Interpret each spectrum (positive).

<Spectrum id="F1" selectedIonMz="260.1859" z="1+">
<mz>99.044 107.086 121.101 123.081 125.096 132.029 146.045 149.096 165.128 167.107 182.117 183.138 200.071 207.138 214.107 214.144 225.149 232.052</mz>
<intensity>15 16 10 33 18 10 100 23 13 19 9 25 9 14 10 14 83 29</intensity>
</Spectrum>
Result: Ion formula probably C13H26NO4+. RT = 596 s.
Annotated peaks: 225.149 C13H21O3+ (loss of H2O + NH3); 214.144 C11H20NO3+ (loss of C2H6O); 207.138 C13H19O2+ (loss of 2 H2O + NH3); 183.138 C11H19O2+ (loss of C2H7NO2); 182.117 C10H16NO2+ (loss of C3H10O2); 167.107 C10H15O2+ (loss of C3H11NO2); 165.128 C11H17O+ (loss of C2H9NO3); 149.096 C10H13O+; 125.096 C8H13O+; 123.081 C8H11O+; 107.086 C8H11+; 99.044 C5H7O2+

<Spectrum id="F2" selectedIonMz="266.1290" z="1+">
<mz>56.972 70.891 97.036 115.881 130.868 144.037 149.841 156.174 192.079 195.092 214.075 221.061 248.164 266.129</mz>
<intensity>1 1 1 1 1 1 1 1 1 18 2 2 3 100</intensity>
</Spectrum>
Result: Formula candidates: C16H16N3O+, score 0.11. RT = 533 s

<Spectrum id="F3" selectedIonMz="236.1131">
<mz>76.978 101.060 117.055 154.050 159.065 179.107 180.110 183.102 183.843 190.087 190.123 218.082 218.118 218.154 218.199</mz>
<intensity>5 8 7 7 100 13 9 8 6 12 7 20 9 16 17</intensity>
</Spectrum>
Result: [M+NH4]+ of C9H14O6, probably triacetin, CC(=O)OCC(COC(C)=O)OC(C)=O. RT = 501 s.
Annotated peaks: 159.065 C7H11O4+ (loss of C2H7NO2); 154.050 C7H8NO3+ (loss of C2H10O3); 117.055 C5H9O3+; 101.060 C5H9O2+
Structure candidates for C9H14O6 [M+NH4]+, most likely first: triacetin, CC(=O)OCC(COC(C)=O)OC(C)=O (78%); 1,1-diacetyloxypropan-2-yl acetate, CC(=O)OC(C)C(OC(C)=O)OC(C)=O (4%); none of these (18%)

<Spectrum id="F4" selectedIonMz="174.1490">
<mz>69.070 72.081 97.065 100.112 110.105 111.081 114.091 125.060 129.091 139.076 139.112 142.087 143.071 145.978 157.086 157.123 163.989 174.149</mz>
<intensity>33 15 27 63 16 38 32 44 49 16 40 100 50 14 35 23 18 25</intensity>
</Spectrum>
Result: The ion is C9H20NO2+. RT = 570 s.
Annotated peaks: 174.149 C9H20NO2+ precursor; 157.123 C9H17O2+ (loss of NH3); 139.112 C9H15O+ (loss of H2O + NH3); 129.091 C7H13O2+ (loss of C2H7N); 114.091 C6H12NO+ (loss of C3H8O); 111.081 C7H11O+ (loss of C2H9NO); 100.112 C6H14N+ (loss of C3H6O2); 97.065 C6H9O+ (loss of C3H11NO); 72.081 C4H10N+; 69.070 C5H9+

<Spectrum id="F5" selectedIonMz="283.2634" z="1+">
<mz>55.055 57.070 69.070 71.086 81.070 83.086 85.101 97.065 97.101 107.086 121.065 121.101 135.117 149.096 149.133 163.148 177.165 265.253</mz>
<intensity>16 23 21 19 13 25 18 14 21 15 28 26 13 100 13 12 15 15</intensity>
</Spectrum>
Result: The ion is C18H35O2+. Likely class: Fatty Acyls. RT = 544 s.
Annotated peaks: 265.253 C18H33O+ (loss of H2O); 149.133 C11H17+; 135.117 C10H15+; 107.086 C8H11+; 97.101 C7H13+; 97.065 C6H9O+; 85.101 C6H13+; 83.086 C6H11+; 81.070 C6H9+; 71.086 C5H11+; 69.070 C5H9+; 57.070 C4H9+; 55.055 C4H7+

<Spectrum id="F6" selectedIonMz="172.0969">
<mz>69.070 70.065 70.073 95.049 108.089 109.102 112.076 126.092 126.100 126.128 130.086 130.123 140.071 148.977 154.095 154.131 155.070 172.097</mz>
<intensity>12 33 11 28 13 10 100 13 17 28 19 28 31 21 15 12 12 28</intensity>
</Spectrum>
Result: Likely formula C8H13NO3 ([M+H]+, ion C8H14NO3+). RT = 510 s.
Annotated peaks: 172.097 C8H14NO3+ precursor; 155.070 C8H11O3+ (loss of NH3); 140.071 C7H10NO2+ (loss of CH4O); 130.086 C6H12NO2+ (loss of C2H2O); 126.092 C7H12NO+ (loss of CH2O2); 112.076 C6H10NO+ (loss of C2H4O2); 95.049 C6H7O+ (loss of C2H7NO2); 70.065 C4H8N+; 69.070 C5H9+

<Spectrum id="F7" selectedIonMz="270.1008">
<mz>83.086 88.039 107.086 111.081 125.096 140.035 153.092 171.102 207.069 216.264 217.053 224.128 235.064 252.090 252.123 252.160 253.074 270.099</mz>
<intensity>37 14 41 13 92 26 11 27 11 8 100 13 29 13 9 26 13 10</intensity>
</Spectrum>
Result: Neutral losses: NH3 to 253.074, H2O to 252.090, H2O + NH3 to 235.064. Formula candidates: C9H20NO6S+, score 0.79; C12H17ClN3O2+, score 0.08. The first would be C9H19NO6S as [M+H]+. Under C9H20NO6S+: peaks explained: 253.074 C9H17O6S+, 252.090 C9H18NO5S+, 235.064 C9H15O5S+, 217.053 C9H13O4S+, 207.069 C8H15O4S+, 171.102 C9H15O3+, 140.035 C6H6NO3+, 125.096 C8H13O+, 111.081 C7H11O+, 107.086 C8H11+, 88.039 C3H6NO2+, 83.086 C6H11+. RT = 514 s

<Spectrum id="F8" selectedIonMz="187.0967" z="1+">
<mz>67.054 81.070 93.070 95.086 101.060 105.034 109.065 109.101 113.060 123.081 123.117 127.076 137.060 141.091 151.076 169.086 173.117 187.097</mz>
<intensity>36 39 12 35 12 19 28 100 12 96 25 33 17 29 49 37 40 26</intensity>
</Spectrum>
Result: Likely formula C9H14O4 ([M+H]+, ion C9H15O4+). This scan alone may not settle the call. RT = 590 s.
Annotated peaks: 187.097 C9H15O4+ precursor; 169.086 C9H13O3+ (loss of H2O); 151.076 C9H11O2+ (loss of 2 H2O); 141.091 C8H13O2+ (loss of CH2O2); 137.060 C8H9O2+ (loss of CH6O2); 127.076 C7H11O2+ (loss of C2H4O2); 123.081 C8H11O+ (loss of CH2O2 + H2O); 113.060 C6H9O2+ (loss of C3H6O2); 109.101 C8H13+ (loss of CH2O4); 109.065 C7H9O+ (loss of C2H6O3); 105.034 C7H5O+ (loss of C2H10O3); 101.060 C5H9O2+ (loss of C4H6O2); 95.086 C7H11+ (loss of C2H4O4); 93.070 C7H9+ (loss of C2H6O4); 81.070 C6H9+; 67.054 C5H7+

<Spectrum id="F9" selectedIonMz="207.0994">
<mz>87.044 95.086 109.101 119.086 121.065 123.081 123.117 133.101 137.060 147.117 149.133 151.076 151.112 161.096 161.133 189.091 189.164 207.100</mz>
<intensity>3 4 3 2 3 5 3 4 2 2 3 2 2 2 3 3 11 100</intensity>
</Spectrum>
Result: The ion is C10H16NaO3+. This ion alone may not settle the call. RT = 528 s.
Annotated peaks: 207.100 C10H16NaO3+ precursor; 151.076 C9H11O2+ (loss of CH5NaO); 137.060 C8H9O2+ (loss of C2H7NaO); 133.101 C10H13+ (loss of H3NaO3); 123.117 C9H15+ (loss of CHNaO3); 123.081 C8H11O+ (loss of C2H5NaO2); 121.065 C8H9O+ (loss of C2H7NaO2); 119.086 C9H11+ (loss of CH5NaO3); 109.101 C8H13+ (loss of C2H3NaO3); 95.086 C7H11+; 87.044 C4H7O2+

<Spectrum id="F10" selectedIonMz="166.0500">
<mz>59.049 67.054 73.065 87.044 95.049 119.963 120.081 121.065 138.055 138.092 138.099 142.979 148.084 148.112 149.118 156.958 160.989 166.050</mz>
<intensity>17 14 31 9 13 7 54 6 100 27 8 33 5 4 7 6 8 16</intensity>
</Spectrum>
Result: Likely formula C8H7NO3 ([M+H]+, ion C8H8NO3+). RT = 505 s

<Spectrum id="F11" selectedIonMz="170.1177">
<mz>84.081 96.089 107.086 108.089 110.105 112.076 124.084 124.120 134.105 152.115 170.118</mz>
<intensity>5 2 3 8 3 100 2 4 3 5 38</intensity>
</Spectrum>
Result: Likely formula C9H15NO2 ([M+H]+, ion C9H16NO2+). RT = 577 s.
Annotated peaks: 170.118 C9H16NO2+ precursor; 112.076 C6H10NO+ (loss of C3H6O); 84.081 C5H10N+ (loss of C4H6O2)

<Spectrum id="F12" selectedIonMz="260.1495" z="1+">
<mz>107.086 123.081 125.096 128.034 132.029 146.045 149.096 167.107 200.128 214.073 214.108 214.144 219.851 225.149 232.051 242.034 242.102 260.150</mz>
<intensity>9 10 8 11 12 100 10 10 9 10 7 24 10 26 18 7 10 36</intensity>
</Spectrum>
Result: Likely formula C12H21NO5 ([M+H]+, ion C12H22NO5+). RT = 592 s.
Annotated peaks: 260.150 C12H22NO5+ precursor; 214.144 C11H20NO3+ (loss of CH2O2); 214.108 C10H16NO4+ (loss of C2H6O); 200.128 C10H18NO3+ (loss of C2H4O2); 167.107 C10H15O2+ (loss of C2H7NO3); 149.096 C10H13O+; 146.045 C5H8NO4+; 132.029 C4H6NO4+; 128.034 C5H6NO3+; 125.096 C8H13O+; 123.081 C8H11O+; 107.086 C8H11+

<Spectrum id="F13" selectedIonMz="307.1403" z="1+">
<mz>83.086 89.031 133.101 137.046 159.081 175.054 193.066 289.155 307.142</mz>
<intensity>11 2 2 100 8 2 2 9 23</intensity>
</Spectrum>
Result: Formula candidates: C14H19N4O4+, score 0.72. The first would be C14H18N4O4 as [M+H]+. Under C14H19N4O4+: fragment formulas: 159.081 C11H11O+, 137.046 C5H5N4O+, 83.086 C6H11+. RT = 597 s

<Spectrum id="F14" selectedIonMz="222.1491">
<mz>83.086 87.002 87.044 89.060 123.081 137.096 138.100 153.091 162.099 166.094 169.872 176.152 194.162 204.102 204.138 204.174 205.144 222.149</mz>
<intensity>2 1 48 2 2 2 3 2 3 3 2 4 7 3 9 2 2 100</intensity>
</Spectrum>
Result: Ion formula probably C13H20NO2+. RT = 571 s.
Annotated peaks: 222.149 C13H20NO2+ precursor; 204.138 C13H18NO+ (loss of H2O); 153.091 C9H13O2+ (loss of C4H7N); 137.096 C9H13O+ (loss of C4H7NO); 123.081 C8H11O+ (loss of C5H9NO); 87.044 C4H7O2+

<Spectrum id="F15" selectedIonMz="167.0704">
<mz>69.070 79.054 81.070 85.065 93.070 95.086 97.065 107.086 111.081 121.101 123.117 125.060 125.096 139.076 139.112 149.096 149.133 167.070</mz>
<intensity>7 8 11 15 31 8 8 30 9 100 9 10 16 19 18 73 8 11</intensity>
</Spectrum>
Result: Likely formula C9H10O3 ([M+H]+, ion C9H11O3+). RT = 515 s

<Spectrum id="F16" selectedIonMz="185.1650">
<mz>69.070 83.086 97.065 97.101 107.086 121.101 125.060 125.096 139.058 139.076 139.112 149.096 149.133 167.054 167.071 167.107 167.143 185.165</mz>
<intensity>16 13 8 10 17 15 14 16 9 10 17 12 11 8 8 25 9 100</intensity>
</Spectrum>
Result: Small ions: 139.112 C9H15O+, 125.096 C8H13O+, 97.101 C7H13+, 97.065 C6H9O+, 83.086 C6H11+, 69.070 C5H9+. RT = 493 s

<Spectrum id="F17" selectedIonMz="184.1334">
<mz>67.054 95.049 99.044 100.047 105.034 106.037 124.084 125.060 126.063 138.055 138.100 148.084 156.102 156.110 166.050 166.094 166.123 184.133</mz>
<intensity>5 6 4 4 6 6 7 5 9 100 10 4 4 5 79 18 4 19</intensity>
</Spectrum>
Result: The ion is C10H18NO2+. Some main peaks are unassigned, so the spectrum may be mixed. RT = 497 s

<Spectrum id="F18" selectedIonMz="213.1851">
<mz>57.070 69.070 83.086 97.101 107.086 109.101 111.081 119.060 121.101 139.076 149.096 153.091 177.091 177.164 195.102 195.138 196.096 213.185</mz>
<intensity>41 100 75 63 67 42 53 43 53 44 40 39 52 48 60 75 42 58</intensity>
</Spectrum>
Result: Likely formula C13H24O2 ([M+H]+, ion C13H25O2+). RT = 567 s.
Annotated peaks: 213.185 C13H25O2+ precursor; 177.164 C13H21+ (loss of 2 H2O); 111.081 C7H11O+; 109.101 C8H13+; 107.086 C8H11+; 97.101 C7H13+; 83.086 C6H11+; 69.070 C5H9+; 57.070 C4H9+

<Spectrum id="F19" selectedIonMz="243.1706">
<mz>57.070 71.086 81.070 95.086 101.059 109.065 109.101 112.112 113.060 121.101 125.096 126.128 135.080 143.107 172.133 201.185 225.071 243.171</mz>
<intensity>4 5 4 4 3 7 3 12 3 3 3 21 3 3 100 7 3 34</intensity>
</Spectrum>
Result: Likely formula C12H22N2O3 ([M+H]+, ion C12H23N2O3+). Likely class: Carboxylic acids and derivatives. RT = 521 s.
Annotated peaks: 243.171 C12H23N2O3+ precursor; 172.133 C9H18NO2+ (loss of C3H5NO); 126.128 C8H16N+; 112.112 C7H14N+; 109.065 C7H9O+; 95.086 C7H11+; 71.086 C5H11+

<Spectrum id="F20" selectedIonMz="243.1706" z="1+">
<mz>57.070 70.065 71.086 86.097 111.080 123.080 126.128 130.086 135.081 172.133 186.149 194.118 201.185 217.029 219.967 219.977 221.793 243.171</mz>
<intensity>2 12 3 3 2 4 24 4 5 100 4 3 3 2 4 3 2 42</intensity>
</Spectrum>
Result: Likely formula C12H22N2O3 ([M+H]+, ion C12H23N2O3+). Likely class: Carboxylic acids and derivatives. RT = 493 s.
Annotated peaks: 243.171 C12H23N2O3+ precursor; 172.133 C9H18NO2+ (loss of C3H5NO); 135.081 C9H11O+; 130.086 C6H12NO2+; 126.128 C8H16N+; 70.065 C4H8N+

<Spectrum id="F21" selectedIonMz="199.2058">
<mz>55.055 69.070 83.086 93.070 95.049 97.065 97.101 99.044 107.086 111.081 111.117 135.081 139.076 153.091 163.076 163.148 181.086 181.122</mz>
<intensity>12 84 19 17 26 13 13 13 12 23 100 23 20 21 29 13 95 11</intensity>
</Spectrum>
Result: Likely formula C13H26O ([M+H]+, ion C13H27O+). RT = 594 s

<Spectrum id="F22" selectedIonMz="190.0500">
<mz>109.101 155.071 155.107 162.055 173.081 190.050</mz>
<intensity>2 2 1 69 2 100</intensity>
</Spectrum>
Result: Likely formula C10H7NO3 ([M+H]+, ion C10H8NO3+). The call may need more than this one scan. RT = 545 s.
Annotated peaks: 190.050 C10H8NO3+ precursor; 162.055 C9H8NO2+ (loss of CO)
Structure candidates for C10H7NO3 [M+H]+, most likely first: Kynurenic acid, O=C(O)c1cc(=O)c2ccccc2[nH]1 (45%); 8-hydroxy-2-quinolinecarboxylic acid, O=C(O)c1ccc2cccc(O)c2n1 (4%); none of these (51%)

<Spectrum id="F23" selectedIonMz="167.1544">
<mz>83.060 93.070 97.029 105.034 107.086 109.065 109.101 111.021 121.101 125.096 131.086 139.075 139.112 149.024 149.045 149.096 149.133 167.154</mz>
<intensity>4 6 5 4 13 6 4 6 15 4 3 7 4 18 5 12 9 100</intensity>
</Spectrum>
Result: Ion formula probably C10H19N2+. The call may need more than this one scan. RT = 570 s

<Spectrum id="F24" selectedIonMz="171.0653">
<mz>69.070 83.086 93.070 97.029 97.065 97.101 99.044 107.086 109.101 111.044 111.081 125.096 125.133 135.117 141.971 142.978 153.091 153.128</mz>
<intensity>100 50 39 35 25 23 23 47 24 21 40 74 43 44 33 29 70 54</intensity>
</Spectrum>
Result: Likely formula C8H10O4 ([M+H]+, ion C8H11O4+). RT = 541 s

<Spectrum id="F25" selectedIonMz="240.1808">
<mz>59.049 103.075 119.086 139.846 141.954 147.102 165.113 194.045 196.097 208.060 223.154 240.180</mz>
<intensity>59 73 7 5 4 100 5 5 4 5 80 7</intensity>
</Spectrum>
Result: [M+NH4]+ of C10H22O5, probably Tetraglyme, COCCOCCOCCOCCOC. Likely class: Organooxygen compounds. RT = 555 s.
Annotated peaks: 240.180 C10H26NO5+ precursor; 223.154 C10H23O5+ (loss of NH3); 165.113 C7H17O4+ from *OCCOCCOCCOC; 147.102 C7H15O3+ from *CCOCCOCCOC; 119.086 C9H11+; 103.075 C5H11O2+ from *CCOCCOC; 59.049 C3H7O+
Structure candidates for C10H22O5 [M+NH4]+, most likely first: Tetraglyme, COCCOCCOCCOCCOC (88%); none of these (12%)

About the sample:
Source given for the study: environmental samples
Study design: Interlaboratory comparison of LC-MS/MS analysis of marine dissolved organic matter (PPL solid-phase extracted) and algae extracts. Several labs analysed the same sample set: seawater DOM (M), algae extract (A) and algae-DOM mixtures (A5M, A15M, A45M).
Run details: method: laboratory 24; material: algae extract; extract: PPL solid-phase extraction
Project: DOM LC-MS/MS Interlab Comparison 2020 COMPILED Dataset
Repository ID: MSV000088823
